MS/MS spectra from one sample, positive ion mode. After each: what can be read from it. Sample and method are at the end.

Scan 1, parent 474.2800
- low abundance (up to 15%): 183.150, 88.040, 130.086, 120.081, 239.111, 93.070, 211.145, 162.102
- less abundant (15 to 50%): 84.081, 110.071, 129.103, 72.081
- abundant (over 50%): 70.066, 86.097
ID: Low-mass fragments fit 130.086 C6H12NO2+, 129.103 C6H13N2O+, 120.081 C8H10N+, 110.071 C5H8N3+, 93.070 C7H9+, 88.040 C3H6NO2+, 86.097 C5H12N+, 84.081 C5H10N+, 72.081 C4H10N+, 70.066 C4H8N+. No formula scored well. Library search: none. Retention 4.1 min.

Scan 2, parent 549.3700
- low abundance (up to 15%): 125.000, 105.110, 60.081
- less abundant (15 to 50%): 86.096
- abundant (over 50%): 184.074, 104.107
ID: Low-mass fragments fit 104.107 C5H14NO+, 86.096 C5H12N+. No formula scored well. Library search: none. Retention 7.0 min.

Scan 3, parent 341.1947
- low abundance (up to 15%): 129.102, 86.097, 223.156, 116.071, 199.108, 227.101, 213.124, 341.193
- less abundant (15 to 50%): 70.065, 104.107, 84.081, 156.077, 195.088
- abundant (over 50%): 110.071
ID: Low-mass fragments fit 156.077 C6H10N3O2+, 129.102 C6H13N2O+, 116.071 C5H10NO2+, 110.071 C5H8N3+, 104.107 C5H14NO+, 86.097 C5H12N+, 84.081 C5H10N+, 70.065 C4H8N+. Candidate ion formulas, none certain: C17H26N4NaO2+ (score 0.09, explains 96%). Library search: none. Retention 0.3 min.

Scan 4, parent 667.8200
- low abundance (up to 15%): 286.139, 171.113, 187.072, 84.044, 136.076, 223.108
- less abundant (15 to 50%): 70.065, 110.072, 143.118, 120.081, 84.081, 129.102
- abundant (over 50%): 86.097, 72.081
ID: Low-mass fragments fit 171.113 C8H15N2O2+, 143.118 C7H15N2O+, 136.076 C8H10NO+, 129.102 C6H13N2O+, 120.081 C8H10N+, 110.072 C5H8N3+, 86.097 C5H12N+, 84.081 C5H10N+, 84.044 C4H6NO+, 72.081 C4H10N+, 70.065 C4H8N+. No formula scored well. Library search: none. Retention 3.9 min.

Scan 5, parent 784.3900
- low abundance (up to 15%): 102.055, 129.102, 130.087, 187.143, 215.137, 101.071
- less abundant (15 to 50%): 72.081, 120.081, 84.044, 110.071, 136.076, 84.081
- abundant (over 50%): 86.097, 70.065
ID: Low-mass fragments fit 136.076 C8H10NO+, 130.087 C6H12NO2+, 129.102 C6H13N2O+, 120.081 C8H10N+, 110.071 C5H8N3+, 102.055 C4H8NO2+, 86.097 C5H12N+, 84.081 C5H10N+, 84.044 C4H6NO+, 72.081 C4H10N+, 70.065 C4H8N+. No formula scored well. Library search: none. Retention 3.5 min.

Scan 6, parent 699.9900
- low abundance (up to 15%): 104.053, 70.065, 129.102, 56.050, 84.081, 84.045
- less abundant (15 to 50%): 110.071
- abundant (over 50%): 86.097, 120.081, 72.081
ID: Low-mass fragments fit 129.102 C6H13N2O+, 120.081 C8H10N+, 110.071 C5H8N3+, 86.097 C5H12N+, 84.081 C5H10N+, 84.045 C4H6NO+, 72.081 C4H10N+, 70.065 C4H8N+, 56.050 C3H6N+. No formula scored well. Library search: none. Retention 5.6 min.

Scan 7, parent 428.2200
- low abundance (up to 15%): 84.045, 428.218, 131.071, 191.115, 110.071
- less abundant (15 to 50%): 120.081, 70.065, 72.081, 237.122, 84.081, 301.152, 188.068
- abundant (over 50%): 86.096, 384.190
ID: Low-mass fragments fit 131.071 C6H11O3+, 120.081 C8H10N+, 110.071 C5H8N3+, 86.096 C5H12N+, 84.081 C5H10N+, 84.045 C4H6NO+, 72.081 C4H10N+, 70.065 C4H8N+. No formula scored well. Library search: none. Retention 3.4 min.

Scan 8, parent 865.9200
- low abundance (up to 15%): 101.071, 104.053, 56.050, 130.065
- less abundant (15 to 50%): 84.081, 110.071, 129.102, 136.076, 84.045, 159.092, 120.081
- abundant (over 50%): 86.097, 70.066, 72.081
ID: Low-mass fragments fit 159.092 C10H11N2+, 136.076 C8H10NO+, 130.065 C9H8N+, 129.102 C6H13N2O+, 120.081 C8H10N+, 110.071 C5H8N3+, 101.071 C4H9N2O+, 86.097 C5H12N+, 84.081 C5H10N+, 84.045 C4H6NO+, 72.081 C4H10N+, 70.066 C4H8N+, 56.050 C3H6N+. No formula scored well. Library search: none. Retention 4.3 min.

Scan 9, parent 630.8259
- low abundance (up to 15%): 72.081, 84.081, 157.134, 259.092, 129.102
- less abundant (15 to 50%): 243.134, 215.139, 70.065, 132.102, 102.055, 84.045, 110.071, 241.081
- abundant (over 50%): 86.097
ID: Low-mass fragments fit 157.134 C8H17N2O+, 132.102 C6H14NO2+, 129.102 C6H13N2O+, 110.071 C5H8N3+, 102.055 C4H8NO2+, 86.097 C5H12N+, 84.081 C5H10N+, 84.045 C4H6NO+, 72.081 C4H10N+, 70.065 C4H8N+. No formula scored well. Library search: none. Retention 2.6 min.

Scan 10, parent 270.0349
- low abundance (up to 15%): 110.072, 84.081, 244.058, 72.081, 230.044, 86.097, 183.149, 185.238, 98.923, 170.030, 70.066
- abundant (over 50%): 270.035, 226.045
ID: Neutral losses: CO2 to 226.045. Candidate ion formulas, none certain: C12H13ClNO2S+ (score 0.46, explains 49%). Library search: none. Retention 1.3 min.

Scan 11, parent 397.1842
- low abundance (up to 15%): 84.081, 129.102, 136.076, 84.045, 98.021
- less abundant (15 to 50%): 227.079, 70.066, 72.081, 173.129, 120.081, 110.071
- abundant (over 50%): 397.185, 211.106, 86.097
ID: Low-mass fragments fit 173.129 C8H17N2O2+, 136.076 C8H10NO+, 129.102 C6H13N2O+, 120.081 C8H10N+, 110.071 C5H8N3+, 86.097 C5H12N+, 84.081 C5H10N+, 84.045 C4H6NO+, 72.081 C4H10N+, 70.066 C4H8N+. No formula scored well. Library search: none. Retention 3.0 min.

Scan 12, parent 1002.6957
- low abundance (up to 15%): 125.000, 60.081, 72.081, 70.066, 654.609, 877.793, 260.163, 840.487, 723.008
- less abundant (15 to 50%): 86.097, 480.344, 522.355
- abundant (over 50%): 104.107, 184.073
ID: Low-mass fragments fit 104.107 C5H14NO+, 86.097 C5H12N+, 60.081 C3H10N+. No formula scored well. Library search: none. Retention 6.3 min.

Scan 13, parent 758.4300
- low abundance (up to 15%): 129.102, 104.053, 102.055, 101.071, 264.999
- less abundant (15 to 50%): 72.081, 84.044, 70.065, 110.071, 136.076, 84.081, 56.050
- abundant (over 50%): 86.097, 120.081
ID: Low-mass fragments fit 136.076 C8H10NO+, 129.102 C6H13N2O+, 120.081 C8H10N+, 110.071 C5H8N3+, 102.055 C4H8NO2+, 101.071 C4H9N2O+, 86.097 C5H12N+, 84.081 C5H10N+, 84.044 C4H6NO+, 72.081 C4H10N+, 70.065 C4H8N+, 56.050 C3H6N+. No formula scored well. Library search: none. Retention 5.4 min.

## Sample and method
Organism or sample type: Mus musculus
MS platform: Q Exactive
Sample: method: reverse phase C18, positive ESI, Q Exactive; extract: methanol-water (1:1); material: colon
Project: ABX 3D Mouse Plates 1-16
Tags: 3DMouse
Accession: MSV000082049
